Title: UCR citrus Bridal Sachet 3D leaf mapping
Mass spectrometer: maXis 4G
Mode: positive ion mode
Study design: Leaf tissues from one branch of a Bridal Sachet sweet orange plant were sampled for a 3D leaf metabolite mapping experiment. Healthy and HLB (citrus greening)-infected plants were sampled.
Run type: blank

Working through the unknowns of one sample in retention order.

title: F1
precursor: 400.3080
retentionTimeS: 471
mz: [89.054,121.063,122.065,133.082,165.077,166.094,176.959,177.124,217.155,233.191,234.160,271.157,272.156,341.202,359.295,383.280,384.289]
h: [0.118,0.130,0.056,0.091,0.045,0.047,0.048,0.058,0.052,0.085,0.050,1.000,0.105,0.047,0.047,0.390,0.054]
Ion formula C22H42NO5+; adduct and structure open. This scan alone may not settle the call. Some main peaks are unassigned, so the spectrum may be mixed.

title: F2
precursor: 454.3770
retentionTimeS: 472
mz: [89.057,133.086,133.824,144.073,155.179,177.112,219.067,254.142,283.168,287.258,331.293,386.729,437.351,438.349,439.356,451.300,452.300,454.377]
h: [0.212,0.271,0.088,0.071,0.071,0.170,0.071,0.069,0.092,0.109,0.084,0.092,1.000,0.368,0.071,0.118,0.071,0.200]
Precursor loses NH3 to 437.351. Fragments with one fitting formula: 155.179 C11H23+. Formula: undetermined. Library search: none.

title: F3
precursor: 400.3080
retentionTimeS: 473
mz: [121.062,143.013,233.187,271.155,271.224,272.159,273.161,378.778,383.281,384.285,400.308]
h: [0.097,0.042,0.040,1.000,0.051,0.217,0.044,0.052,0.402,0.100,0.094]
Ion formula C22H42NO5+; adduct and structure open. This scan alone may not settle the call. Confidence 0.92.
Peak assignments: m/z 271.155 C14H23O5+ (C8H19N lost); m/z 271.224 C16H31O3+ (C6H11NO2 lost); m/z 383.281 C22H39O5+ (NH3 lost); m/z 400.308 C22H42NO5+ (precursor)

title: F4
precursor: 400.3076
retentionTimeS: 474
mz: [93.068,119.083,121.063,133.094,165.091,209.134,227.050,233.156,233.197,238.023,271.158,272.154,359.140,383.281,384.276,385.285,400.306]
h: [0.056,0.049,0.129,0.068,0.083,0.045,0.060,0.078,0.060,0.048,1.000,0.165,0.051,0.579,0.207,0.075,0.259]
Ion formula C22H42NO5+; adduct and structure open. This scan alone may not settle the call. Some main peaks are unassigned, so the spectrum may be mixed.

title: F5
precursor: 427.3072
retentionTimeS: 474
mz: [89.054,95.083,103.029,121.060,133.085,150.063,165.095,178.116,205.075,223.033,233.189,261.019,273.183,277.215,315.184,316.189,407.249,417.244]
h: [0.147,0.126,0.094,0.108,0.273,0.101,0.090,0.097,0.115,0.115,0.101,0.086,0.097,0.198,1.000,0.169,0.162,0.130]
Ion formula C24H43O6+; adduct and structure open. This scan alone may not settle the call. Some main peaks are unassigned, so the spectrum may be mixed.

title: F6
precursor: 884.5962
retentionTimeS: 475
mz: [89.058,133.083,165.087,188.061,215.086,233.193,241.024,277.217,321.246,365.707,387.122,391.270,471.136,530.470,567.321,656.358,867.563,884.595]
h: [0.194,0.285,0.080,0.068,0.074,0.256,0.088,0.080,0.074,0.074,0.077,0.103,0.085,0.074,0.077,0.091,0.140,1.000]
Precursor loses NH3 to 867.563. Fragments with one fitting formula: 89.058 C4H9O2+. Commonly read as 89.058 (polyethylene glycol unit), though other structures fit. Formula: undetermined. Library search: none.

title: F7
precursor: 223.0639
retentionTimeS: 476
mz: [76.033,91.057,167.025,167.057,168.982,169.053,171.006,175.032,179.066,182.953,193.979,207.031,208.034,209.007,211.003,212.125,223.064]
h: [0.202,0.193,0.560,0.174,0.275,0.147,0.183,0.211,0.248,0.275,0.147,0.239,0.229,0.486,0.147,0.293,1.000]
Likely siloxane background ion. This scan alone may not settle the call. Confidence 0.93.

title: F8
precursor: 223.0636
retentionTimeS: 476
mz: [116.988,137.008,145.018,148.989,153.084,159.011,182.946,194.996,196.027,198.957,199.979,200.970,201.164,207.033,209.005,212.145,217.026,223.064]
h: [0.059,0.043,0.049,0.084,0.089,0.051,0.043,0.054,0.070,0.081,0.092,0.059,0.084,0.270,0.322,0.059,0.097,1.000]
Likely siloxane background ion. This scan alone may not settle the call. Confidence 0.93.
